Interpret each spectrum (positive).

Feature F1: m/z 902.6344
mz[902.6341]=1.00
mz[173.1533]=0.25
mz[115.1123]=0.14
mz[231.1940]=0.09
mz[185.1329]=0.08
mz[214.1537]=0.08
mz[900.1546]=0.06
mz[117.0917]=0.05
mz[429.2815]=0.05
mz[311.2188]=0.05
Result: By mass alone: 117.0917 C6H13O2+, 115.1123 C7H15O+. No confident formula. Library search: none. Eluted at 533 s.

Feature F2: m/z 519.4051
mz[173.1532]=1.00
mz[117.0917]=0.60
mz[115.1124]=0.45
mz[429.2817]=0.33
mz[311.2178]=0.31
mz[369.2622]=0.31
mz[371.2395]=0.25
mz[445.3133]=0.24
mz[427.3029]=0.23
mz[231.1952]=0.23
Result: Best ion formula, uncertain: C32H55O5+. A better scan would help confirm this. Eluted at 479 s.

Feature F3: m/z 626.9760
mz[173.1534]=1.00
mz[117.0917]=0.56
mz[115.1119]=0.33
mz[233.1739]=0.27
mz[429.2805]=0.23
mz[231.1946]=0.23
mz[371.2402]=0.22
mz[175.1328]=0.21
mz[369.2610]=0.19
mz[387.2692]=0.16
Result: By mass alone: 117.0917 C6H13O2+. No confident formula. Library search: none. Eluted at 518 s.

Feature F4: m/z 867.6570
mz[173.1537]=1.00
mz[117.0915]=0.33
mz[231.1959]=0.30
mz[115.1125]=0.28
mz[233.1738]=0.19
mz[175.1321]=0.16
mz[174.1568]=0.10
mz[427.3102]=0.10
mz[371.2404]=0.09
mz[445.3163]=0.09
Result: By mass alone: 117.0915 C6H13O2+, 115.1125 C7H15O+. No confident formula. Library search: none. Eluted at 494 s.

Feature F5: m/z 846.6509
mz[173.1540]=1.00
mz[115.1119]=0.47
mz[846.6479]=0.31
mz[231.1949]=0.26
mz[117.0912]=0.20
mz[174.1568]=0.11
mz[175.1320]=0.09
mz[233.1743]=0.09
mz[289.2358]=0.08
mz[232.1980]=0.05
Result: Ion C43H92NO14+, likely [M+NH4]+ of C43H88O14; structure open. Likely class: Organooxygen compounds. Eluted at 446 s.
Annotated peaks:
846.6479 C43H92NO14+ (precursor)
289.2358 C16H33O4+
233.1743 C12H25O4+
231.1949 C13H27O3+
117.0912 C6H13O2+
115.1119 C7H15O+
Candidates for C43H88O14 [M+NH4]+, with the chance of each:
CCCCOC(C)COC(C)COC(C)COC(C)COC(C)COC(C)COC(C)COC(C)COC(C)COC(C)COC(C)COC(C)COC(C)CO (26%)
CCCCOCC(C)OCC(C)OCC(C)OCC(C)OCC(C)OCC(C)OCC(C)OCC(C)OCC(C)OCC(C)OCC(C)OCC(C)OCC(C)O (in silico) (9%)
something else (65%)

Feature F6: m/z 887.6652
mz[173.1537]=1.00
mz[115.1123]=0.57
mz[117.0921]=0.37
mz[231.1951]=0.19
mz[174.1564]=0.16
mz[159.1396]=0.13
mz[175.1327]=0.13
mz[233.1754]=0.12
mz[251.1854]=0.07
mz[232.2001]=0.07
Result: Best ion formula, uncertain: C46H95O15+. Likely class: Organooxygen compounds. A better scan would help confirm this. Eluted at 459 s.
Annotated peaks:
251.1854 C12H27O5+
233.1754 C12H25O4+
231.1951 C13H27O3+
117.0921 C6H13O2+
115.1123 C7H15O+
Candidates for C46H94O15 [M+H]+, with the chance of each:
CCCCOCC(C)OCC(C)OCC(C)OCC(C)OCC(C)OCC(C)OCC(C)OCC(C)OCC(C)OCC(C)OCC(C)OCC(C)OCC(C)OCC(C)O (20%)
CCCCOC(C)COC(C)COC(C)COC(C)COC(C)COC(C)COC(C)COC(C)COC(C)COC(C)COC(C)COC(C)COC(C)COC(C)CO (17%)
something else (63%)

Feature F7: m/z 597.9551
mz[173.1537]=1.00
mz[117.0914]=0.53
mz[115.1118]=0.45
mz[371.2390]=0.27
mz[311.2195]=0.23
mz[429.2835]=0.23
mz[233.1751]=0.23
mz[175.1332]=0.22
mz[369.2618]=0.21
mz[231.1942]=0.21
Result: By mass alone: 117.0914 C6H13O2+. No confident formula. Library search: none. Eluted at 508 s.

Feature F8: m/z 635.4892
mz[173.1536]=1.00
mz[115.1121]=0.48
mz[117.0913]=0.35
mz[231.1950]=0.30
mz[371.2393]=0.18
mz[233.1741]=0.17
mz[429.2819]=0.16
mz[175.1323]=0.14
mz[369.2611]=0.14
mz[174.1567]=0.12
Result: Best ion formula, uncertain: C38H67O7+. A better scan would help confirm this. Eluted at 519 s.
Annotated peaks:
233.1741 C12H25O4+
231.1950 C13H27O3+
117.0913 C6H13O2+
115.1121 C7H15O+

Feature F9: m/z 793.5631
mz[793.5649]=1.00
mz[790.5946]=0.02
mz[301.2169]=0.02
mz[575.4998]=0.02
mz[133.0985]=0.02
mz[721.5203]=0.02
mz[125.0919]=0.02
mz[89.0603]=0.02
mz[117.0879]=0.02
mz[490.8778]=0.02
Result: Composition C40H82NaO13+; not identified further. This ion alone may not settle the call. Eluted at 428 s.

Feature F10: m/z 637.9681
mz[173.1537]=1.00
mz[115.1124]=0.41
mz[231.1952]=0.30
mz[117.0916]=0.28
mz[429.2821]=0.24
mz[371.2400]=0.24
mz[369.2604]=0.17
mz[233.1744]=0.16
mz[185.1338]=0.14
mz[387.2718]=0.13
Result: By mass alone: 117.0916 C6H13O2+, 115.1124 C7H15O+. No confident formula. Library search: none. Eluted at 517 s.

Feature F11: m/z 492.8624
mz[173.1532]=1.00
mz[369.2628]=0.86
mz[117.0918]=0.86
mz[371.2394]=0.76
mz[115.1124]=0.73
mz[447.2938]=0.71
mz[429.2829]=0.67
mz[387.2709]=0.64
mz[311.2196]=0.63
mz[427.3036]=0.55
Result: By mass alone: 117.0918 C6H13O2+, 115.1124 C7H15O+. No confident formula. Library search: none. Eluted at 467 s.

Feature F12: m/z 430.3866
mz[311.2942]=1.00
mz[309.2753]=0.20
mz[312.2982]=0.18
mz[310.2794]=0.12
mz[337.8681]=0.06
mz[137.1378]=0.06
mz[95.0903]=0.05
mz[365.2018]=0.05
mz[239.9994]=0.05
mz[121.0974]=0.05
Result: Best ion formula, uncertain: C25H52NO4+. A better scan would help confirm this. Eluted at 406 s.
Annotated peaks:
311.2942 C20H39O2+ (C5H13NO2 lost)
Candidates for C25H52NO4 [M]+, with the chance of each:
bis(2-hydroxyethyl)-methyl-(2-octadecanoyloxyethyl)azanium, CCCCCCCCCCCCCCCCCC(=O)OCC[N+](C)(CCO)CCO (32%)
something else (68%)

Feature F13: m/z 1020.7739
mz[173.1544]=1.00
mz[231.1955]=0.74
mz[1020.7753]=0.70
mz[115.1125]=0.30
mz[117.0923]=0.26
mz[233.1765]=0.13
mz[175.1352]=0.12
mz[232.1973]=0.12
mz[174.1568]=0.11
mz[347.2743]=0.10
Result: Best ion formula, uncertain: C52H110NO17+. Eluted at 475 s.
Annotated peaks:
1020.7753 C52H110NO17+ (precursor)
347.2743 C26H35+
233.1765 C15H23NO+•
231.1955 C13H27O3+
115.1125 C7H15O+
Candidates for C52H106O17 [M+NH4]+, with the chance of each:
CCCCOCC(C)OCC(C)OCC(C)OCC(C)OCC(C)OCC(C)OCC(C)OCC(C)OCC(C)OCC(C)OCC(C)OCC(C)OCC(C)OCC(C)OCC(C)OCC(C)O (48%)
something else (52%)

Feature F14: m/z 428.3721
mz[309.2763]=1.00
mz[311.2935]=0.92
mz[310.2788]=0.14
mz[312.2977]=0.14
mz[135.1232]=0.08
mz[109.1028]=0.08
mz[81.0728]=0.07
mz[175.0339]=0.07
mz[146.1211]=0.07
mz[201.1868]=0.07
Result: Best ion formula, uncertain: C25H50NO4+. A better scan would help confirm this. Eluted at 403 s.

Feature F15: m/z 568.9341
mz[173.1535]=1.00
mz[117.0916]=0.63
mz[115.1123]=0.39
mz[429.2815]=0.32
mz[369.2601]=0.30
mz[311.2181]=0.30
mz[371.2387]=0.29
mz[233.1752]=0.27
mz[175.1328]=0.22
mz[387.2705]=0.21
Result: By mass alone: 117.0916 C6H13O2+, 115.1123 C7H15O+. No confident formula. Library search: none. Eluted at 501 s.

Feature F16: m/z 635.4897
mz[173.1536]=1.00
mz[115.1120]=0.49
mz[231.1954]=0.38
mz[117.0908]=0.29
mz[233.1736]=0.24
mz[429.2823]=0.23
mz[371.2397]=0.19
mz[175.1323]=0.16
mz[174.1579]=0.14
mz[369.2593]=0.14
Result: Best ion formula, uncertain: C38H67O7+. A better scan would help confirm this. Eluted at 516 s.
Annotated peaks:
233.1736 C12H25O4+
231.1954 C13H27O3+
117.0908 C6H13O2+
115.1120 C7H15O+

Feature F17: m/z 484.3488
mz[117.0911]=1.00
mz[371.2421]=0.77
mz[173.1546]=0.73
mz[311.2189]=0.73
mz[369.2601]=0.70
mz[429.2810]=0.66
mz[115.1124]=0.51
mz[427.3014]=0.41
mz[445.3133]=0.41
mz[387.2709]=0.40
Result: By mass alone: 115.1124 C7H15O+. No confident formula. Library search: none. Eluted at 469 s.

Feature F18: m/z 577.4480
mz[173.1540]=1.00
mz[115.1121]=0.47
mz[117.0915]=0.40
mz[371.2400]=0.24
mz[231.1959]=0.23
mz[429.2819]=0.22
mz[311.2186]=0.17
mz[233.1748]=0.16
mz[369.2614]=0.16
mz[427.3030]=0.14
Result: Best ion formula, uncertain: C35H61O6+. A better scan would help confirm this. Eluted at 502 s.
Annotated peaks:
427.3030 C24H43O6+ (C11H18 lost)
233.1748 C12H25O4+
231.1959 C13H27O3+
117.0915 C6H13O2+
115.1121 C7H15O+

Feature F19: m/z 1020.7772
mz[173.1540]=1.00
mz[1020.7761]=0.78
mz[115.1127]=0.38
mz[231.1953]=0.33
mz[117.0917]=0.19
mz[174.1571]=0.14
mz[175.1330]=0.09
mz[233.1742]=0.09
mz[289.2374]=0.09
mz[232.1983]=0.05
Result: Best ion formula, uncertain: C52H110NO17+. Eluted at 480 s.
Annotated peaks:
1020.7761 C52H110NO17+ (precursor)
289.2374 C16H33O4+
233.1742 C12H25O4+
231.1953 C13H27O3+
117.0917 C6H13O2+
115.1127 C7H15O+
Candidates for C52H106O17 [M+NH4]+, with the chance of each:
CCCCOCC(C)OCC(C)OCC(C)OCC(C)OCC(C)OCC(C)OCC(C)OCC(C)OCC(C)OCC(C)OCC(C)OCC(C)OCC(C)OCC(C)OCC(C)OCC(C)O (48%)
something else (52%)

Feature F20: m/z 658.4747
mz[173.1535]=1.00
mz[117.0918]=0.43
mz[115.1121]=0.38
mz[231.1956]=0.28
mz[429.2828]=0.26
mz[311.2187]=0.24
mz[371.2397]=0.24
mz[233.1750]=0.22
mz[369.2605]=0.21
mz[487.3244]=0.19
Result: By mass alone: 117.0918 C6H13O2+, 115.1121 C7H15O+. No confident formula. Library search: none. Eluted at 527 s.

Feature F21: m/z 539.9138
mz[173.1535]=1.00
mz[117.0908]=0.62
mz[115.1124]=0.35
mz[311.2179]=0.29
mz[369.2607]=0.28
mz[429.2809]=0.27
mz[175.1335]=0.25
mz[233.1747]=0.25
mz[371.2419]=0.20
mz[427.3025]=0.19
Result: By mass alone: 115.1124 C7H15O+. No confident formula. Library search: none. Eluted at 491 s.

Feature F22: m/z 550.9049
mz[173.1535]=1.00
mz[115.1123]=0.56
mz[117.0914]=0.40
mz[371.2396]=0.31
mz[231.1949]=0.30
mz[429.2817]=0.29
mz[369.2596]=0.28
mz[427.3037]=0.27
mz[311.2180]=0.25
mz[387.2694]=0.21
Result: By mass alone: 117.0914 C6H13O2+, 115.1123 C7H15O+. No confident formula. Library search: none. Eluted at 489 s.

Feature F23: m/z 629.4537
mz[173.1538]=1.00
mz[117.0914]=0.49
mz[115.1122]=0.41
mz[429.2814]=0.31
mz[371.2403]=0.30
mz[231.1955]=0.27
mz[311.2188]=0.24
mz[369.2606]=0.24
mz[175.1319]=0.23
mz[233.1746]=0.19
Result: By mass alone: 117.0914 C6H13O2+, 115.1122 C7H15O+. No confident formula. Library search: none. Eluted at 517 s.

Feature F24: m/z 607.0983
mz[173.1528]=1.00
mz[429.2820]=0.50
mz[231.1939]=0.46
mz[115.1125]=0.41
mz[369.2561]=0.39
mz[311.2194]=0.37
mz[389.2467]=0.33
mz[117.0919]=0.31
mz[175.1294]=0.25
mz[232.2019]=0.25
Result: By mass alone: 117.0919 C6H13O2+, 115.1125 C7H15O+. No confident formula. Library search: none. Eluted at 524 s.

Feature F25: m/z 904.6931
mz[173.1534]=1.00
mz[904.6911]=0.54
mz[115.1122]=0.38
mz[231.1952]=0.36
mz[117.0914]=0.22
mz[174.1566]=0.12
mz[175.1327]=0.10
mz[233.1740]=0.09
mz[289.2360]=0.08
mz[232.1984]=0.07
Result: Best ion formula, uncertain: C46H98NO15+. Eluted at 455 s.
Annotated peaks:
904.6911 C46H98NO15+ (precursor)
289.2360 C16H33O4+
233.1740 C12H25O4+
231.1952 C13H27O3+
117.0914 C6H13O2+
115.1122 C7H15O+
Candidates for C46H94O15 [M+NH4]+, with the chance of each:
CCCCOCC(C)OCC(C)OCC(C)OCC(C)OCC(C)OCC(C)OCC(C)OCC(C)OCC(C)OCC(C)OCC(C)OCC(C)OCC(C)OCC(C)O (43%)
CCCCOC(C)COC(C)COC(C)COC(C)COC(C)COC(C)COC(C)COC(C)COC(C)COC(C)COC(C)COC(C)COC(C)COC(C)CO (9%)
something else (48%)

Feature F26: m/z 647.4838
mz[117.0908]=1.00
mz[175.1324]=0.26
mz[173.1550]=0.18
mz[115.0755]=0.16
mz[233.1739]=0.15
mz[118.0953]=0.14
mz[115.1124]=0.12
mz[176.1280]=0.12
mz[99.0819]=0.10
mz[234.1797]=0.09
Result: By mass alone: 115.1124 C7H15O+. No confident formula. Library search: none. Eluted at 527 s.

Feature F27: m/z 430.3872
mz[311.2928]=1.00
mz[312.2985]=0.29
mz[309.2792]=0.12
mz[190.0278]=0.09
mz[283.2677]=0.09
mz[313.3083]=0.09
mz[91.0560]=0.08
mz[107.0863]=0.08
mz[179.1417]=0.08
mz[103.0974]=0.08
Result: Best ion formula, uncertain: C25H52NO4+. A better scan would help confirm this. Eluted at 412 s.
Annotated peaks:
313.3083 C20H41O2+ (C5H11NO2 lost)
311.2928 C20H39O2+ (C5H13NO2 lost)
107.0863 C8H11+

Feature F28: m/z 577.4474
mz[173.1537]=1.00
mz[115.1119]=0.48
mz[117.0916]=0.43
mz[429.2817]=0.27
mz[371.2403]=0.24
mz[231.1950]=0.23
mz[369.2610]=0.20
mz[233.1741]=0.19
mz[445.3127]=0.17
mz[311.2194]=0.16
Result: Best ion formula, uncertain: C35H61O6+. A better scan would help confirm this. Eluted at 500 s.
Annotated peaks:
233.1741 C12H25O4+
231.1950 C13H27O3+
117.0916 C6H13O2+
115.1119 C7H15O+

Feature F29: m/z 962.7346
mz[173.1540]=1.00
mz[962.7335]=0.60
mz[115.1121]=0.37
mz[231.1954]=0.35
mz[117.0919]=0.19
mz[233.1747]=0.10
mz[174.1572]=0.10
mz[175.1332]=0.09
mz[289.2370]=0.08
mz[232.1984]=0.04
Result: Best ion formula, uncertain: C49H104NO16+. Eluted at 467 s.
Annotated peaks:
962.7335 C49H104NO16+ (precursor)
289.2370 C16H33O4+
233.1747 C12H25O4+
231.1954 C13H27O3+
117.0919 C6H13O2+
115.1121 C7H15O+
Candidates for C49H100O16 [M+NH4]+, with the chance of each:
CCCCOCC(C)OCC(C)OCC(C)OCC(C)OCC(C)OCC(C)OCC(C)OCC(C)OCC(C)OCC(C)OCC(C)OCC(C)OCC(C)OCC(C)OCC(C)O (in silico) (13%)
something else (87%)

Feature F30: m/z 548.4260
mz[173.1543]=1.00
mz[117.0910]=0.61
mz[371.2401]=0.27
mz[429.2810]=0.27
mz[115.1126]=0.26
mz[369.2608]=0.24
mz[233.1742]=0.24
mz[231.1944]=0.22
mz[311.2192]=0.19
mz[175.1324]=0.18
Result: By mass alone: 115.1126 C7H15O+. No confident formula. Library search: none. Eluted at 488 s.

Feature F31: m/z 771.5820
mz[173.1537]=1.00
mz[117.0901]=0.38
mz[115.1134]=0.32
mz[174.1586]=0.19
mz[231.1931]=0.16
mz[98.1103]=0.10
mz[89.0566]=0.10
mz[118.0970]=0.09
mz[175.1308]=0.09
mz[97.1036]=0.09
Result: Best ion formula, uncertain: C40H83O13+. A better scan would help confirm this. Eluted at 430 s.
Annotated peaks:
117.0901 C6H13O2+
Candidates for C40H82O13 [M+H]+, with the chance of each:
CCCCOC(C)COC(C)COC(C)COC(C)COC(C)COC(C)COC(C)COC(C)COC(C)COC(C)COC(C)COC(C)CO (9%)
CCCCOCC(C)OCC(C)OCC(C)OCC(C)OCC(C)OCC(C)OCC(C)OCC(C)OCC(C)OCC(C)OCC(C)OCC(C)O (7%)
CCCCOCCCOCCCOCCCOCCCOCCCOCCCOCCCOCCCOCCCOCCCOCCCOCCCO (7%)
CCCCCCCCCCCCCCCCOCCOCCOCCOCCOCCOCCOCCOCCOCCOCCOCCOCCO (3%)
something else (74%)

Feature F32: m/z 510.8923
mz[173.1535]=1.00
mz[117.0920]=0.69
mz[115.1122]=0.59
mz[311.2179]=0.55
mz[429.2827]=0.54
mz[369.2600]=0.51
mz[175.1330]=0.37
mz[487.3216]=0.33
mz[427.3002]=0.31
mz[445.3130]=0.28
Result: By mass alone: 117.0920 C6H13O2+, 115.1122 C7H15O+. No confident formula. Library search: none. Eluted at 481 s.

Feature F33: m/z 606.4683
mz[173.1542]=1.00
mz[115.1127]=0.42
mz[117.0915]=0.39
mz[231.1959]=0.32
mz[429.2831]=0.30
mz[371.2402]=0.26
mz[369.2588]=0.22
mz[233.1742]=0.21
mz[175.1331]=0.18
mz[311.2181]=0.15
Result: By mass alone: 117.0915 C6H13O2+, 115.1127 C7H15O+. No confident formula. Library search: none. Eluted at 506 s.

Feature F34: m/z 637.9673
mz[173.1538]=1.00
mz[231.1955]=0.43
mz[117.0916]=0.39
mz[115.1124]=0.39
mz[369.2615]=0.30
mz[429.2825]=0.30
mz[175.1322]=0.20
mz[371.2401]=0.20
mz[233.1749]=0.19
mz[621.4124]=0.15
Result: By mass alone: 117.0916 C6H13O2+, 115.1124 C7H15O+. No confident formula. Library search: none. Eluted at 515 s.

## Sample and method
Organism or sample type: Homo sapiens
Acquired on: maXis
This injection: method: reverse phase C18, ESI positive, maXis Impact HD; extract: methanol 100%; time: clinic visit; clinical group: transplant recipients, chronic illness; side: Left; material: axilla skin swab; treatment: immunosuppressant therapy after organ transplant
Title: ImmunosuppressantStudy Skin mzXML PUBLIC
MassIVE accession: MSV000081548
